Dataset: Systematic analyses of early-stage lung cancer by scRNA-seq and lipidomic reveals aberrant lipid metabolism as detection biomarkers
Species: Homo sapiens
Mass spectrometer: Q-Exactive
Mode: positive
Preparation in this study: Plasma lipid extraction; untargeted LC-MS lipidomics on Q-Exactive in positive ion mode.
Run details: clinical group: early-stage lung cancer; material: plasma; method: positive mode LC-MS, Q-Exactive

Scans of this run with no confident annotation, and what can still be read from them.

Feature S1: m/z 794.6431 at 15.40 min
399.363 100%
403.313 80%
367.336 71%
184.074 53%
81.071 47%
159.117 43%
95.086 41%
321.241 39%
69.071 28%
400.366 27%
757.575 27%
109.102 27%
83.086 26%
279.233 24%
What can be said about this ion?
Small ions: 109.102 C8H13+, 95.086 C7H11+, 83.086 C6H11+, 81.071 C6H9+, 69.071 C5H9+.

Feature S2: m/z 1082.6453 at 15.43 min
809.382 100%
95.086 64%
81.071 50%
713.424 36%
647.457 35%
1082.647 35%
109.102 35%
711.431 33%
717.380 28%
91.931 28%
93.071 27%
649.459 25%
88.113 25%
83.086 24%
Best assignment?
Small ions: 109.102 C8H13+, 95.086 C7H11+, 93.071 C7H9+, 88.113 C5H14N+, 83.086 C6H11+, 81.071 C6H9+.

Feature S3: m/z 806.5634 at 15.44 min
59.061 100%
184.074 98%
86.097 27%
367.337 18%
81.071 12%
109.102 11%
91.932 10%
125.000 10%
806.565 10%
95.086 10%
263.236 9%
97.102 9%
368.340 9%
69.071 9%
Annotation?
Tentative composition C46H81NO8P+. This scan alone may not settle the call. (p = 0.78).
Fragment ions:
  806.565 precursor
  367.337 C27H43+
  263.236 C18H31O+
  125.000 C2H6O4P+
  109.102 C8H13+
  97.102 C7H13+
  95.086 C7H11+
  86.097 C5H12N+
  81.071 C6H9+
  69.071 C5H9+

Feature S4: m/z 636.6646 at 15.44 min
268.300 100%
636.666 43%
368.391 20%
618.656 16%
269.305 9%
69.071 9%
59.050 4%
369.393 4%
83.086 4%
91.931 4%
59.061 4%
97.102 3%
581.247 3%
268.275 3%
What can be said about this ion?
Tentatively N-[(2S,3R)-3-hydroxyoctadecan-2-yl]tetracosanamide, CCCCCCCCCCCCCCCCCCCCCCCC(=O)NC(C)C(O)CCCCCCCCCCCCCCC or a related isomer (C42H85NO2, [M+H]+). (p = 0.57).
Fragment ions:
  636.666 precursor
  618.656 C42H84NO+ (loss of H2O)
  368.391 C24H50NO+
  268.300 C18H38N+
  69.071 C5H9+
  59.050 C3H7O+
Possible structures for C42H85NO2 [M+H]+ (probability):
  N-[(2S,3R)-3-hydroxyoctadecan-2-yl]tetracosanamide, CCCCCCCCCCCCCCCCCCCCCCCC(=O)NC(C)C(O)CCCCCCCCCCCCCCC: 57%
  N-(1-hydroxyoctadecan-2-yl)tetracosanamide, CCCCCCCCCCCCCCCCCCCCCCCC(=O)NC(CO)CCCCCCCCCCCCCCCC: 8%
  not listed: 35%

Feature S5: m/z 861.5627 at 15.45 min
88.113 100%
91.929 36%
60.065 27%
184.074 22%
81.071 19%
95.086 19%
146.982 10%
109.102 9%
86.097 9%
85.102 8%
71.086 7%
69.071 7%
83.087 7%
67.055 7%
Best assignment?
Small ions: 109.102 C8H13+, 95.086 C7H11+, 88.113 C5H14N+, 86.097 C5H12N+, 85.102 C6H13+, 83.087 C6H11+, 81.071 C6H9+, 71.086 C5H11+, 69.071 C5H9+, 67.055 C5H7+.

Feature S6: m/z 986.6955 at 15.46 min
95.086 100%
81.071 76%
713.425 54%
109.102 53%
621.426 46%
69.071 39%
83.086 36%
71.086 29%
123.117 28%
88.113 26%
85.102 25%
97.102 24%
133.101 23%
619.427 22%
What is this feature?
Small ions: 123.117 C9H15+, 109.102 C8H13+, 97.102 C7H13+, 95.086 C7H11+, 88.113 C5H14N+, 85.102 C6H13+, 83.086 C6H11+, 81.071 C6H9+, 71.086 C5H11+, 69.071 C5H9+.

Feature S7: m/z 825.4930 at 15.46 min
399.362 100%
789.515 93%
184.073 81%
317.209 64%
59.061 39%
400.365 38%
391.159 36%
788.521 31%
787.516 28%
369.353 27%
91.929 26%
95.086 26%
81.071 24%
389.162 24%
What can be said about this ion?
Small ions: 95.086 C7H11+, 81.071 C6H9+, 59.061 C2H7N2+.

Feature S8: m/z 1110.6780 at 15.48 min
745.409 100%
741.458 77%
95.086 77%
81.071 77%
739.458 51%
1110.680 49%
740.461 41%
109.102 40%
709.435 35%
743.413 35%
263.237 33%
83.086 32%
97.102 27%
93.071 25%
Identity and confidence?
Small ions: 109.102 C8H13+, 97.102 C7H13+, 95.086 C7H11+, 93.071 C7H9+, 83.086 C6H11+, 81.071 C6H9+.

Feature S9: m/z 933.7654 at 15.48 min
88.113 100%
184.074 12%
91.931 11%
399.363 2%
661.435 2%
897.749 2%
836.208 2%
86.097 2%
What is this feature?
Tentative composition C59H101N2O6+. This ion alone may not settle the call. (p = 0.79).
Fragment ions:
  88.113 C5H14N+

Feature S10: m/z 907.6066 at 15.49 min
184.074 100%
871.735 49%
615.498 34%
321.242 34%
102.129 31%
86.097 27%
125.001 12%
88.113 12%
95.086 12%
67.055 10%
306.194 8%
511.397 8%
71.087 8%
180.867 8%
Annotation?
Small ions: 102.129 C6H16N+, 95.086 C7H11+, 88.113 C5H14N+, 86.097 C5H12N+, 71.087 C5H11+, 67.055 C5H7+.

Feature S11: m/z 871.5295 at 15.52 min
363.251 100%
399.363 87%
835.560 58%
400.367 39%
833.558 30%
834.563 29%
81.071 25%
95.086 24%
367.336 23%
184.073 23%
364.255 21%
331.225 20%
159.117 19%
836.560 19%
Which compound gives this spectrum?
Neutral losses: HCl to 835.560. Small ions: 95.086 C7H11+, 81.071 C6H9+.

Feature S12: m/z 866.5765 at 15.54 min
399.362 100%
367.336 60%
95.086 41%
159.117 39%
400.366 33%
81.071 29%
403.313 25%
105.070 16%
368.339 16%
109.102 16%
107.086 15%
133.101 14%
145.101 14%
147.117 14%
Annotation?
Small ions: 109.102 C8H13+, 107.086 C8H11+, 105.070 C8H9+, 95.086 C7H11+, 81.071 C6H9+.

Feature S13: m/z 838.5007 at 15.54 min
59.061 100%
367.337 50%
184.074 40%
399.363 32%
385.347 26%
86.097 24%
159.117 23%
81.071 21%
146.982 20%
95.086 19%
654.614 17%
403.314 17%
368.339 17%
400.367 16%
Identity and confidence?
Small ions: 95.086 C7H11+, 86.097 C5H12N+, 81.071 C6H9+, 59.061 C2H7N2+.

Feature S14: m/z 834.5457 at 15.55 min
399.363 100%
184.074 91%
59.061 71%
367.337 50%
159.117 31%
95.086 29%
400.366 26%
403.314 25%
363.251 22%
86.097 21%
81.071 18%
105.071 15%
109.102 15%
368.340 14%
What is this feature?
Small ions: 109.102 C8H13+, 105.071 C8H9+, 95.086 C7H11+, 86.097 C5H12N+, 81.071 C6H9+, 59.061 C2H7N2+.

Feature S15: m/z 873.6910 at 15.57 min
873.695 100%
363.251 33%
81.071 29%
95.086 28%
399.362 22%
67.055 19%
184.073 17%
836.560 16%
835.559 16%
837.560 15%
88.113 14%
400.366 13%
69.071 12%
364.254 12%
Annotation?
Small ions: 95.086 C7H11+, 88.113 C5H14N+, 81.071 C6H9+, 69.071 C5H9+, 67.055 C5H7+.
